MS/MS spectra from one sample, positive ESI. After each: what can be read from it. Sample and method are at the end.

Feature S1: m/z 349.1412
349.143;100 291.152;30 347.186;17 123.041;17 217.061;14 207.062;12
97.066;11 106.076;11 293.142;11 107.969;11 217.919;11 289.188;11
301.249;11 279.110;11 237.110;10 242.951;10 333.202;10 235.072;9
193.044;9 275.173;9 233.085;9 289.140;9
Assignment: Ion formula probably C20H22NaO4+. Eluted at 774 s.

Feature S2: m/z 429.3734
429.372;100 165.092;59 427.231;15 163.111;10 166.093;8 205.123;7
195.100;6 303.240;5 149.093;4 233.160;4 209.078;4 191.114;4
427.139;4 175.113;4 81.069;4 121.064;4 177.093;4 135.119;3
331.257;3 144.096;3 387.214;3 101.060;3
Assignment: Ion formula probably C29H49O2+. Eluted at 775 s.

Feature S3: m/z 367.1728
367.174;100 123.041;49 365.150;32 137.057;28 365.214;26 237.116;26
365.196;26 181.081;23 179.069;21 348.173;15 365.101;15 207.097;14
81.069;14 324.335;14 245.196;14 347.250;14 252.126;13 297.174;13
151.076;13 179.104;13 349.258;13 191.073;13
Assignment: Ion formula probably C17H28NaO7+. The call may need more than this one scan. Some main peaks are unassigned, so the spectrum may be mixed. Eluted at 775 s.

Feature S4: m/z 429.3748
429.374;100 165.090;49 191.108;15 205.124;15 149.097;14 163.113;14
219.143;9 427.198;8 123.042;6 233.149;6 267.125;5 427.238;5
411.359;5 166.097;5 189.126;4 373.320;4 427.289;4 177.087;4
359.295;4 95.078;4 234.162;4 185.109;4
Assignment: Ion formula C29H49O2+; adduct and structure open. A better scan would help confirm this. Eluted at 776 s.

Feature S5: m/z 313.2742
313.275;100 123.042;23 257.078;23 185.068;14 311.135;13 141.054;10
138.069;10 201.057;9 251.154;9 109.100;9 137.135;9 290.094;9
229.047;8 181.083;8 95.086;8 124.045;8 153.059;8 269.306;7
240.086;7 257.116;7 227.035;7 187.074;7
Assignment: Ion formula probably C19H37O3+. The call may need more than this one scan. Eluted at 776 s.

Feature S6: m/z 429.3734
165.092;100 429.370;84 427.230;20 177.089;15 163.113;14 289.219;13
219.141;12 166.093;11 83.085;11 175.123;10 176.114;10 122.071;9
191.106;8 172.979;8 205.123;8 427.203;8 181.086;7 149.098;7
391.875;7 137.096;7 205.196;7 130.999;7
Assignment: Ion formula C29H49O2+; adduct and structure open. Eluted at 777 s.

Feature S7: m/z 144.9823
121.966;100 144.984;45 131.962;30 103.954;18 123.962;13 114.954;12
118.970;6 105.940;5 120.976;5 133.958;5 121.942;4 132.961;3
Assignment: Reads as inorganic or metal-containing ion. Eluted at 777 s.

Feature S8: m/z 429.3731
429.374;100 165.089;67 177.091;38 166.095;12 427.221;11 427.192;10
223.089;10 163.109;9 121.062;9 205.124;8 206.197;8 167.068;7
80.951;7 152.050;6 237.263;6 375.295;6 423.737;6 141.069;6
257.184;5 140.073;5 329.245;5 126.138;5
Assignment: Ion formula C29H49O2+; adduct and structure open. Eluted at 779 s.

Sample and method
Organism: Citrus sinensis
Mass spectrometer: maXis 4G
Preparation in this study: Leaves extracted with ethanol; LC-MS on a maXis 4G QTOF mass spectrometer.
Sample: extract: ethanol; material: leaf; method: maXis 4G LC-MS
Project: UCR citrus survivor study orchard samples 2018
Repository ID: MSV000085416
